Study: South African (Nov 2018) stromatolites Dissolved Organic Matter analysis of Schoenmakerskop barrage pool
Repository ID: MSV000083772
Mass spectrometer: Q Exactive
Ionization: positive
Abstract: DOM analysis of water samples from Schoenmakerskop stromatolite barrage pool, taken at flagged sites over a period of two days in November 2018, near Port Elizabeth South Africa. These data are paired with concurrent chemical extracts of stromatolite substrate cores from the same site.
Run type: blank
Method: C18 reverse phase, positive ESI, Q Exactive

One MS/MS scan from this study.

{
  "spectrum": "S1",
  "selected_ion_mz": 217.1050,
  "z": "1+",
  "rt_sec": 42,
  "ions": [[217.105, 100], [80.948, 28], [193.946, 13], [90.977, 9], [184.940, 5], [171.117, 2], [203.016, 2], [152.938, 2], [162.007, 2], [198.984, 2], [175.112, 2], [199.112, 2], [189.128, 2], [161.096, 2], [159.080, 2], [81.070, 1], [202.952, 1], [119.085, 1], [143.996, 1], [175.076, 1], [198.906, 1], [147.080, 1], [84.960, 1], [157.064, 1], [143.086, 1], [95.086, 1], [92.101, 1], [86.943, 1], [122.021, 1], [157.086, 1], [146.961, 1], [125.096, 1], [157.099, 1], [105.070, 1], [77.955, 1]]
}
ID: Unassigned.
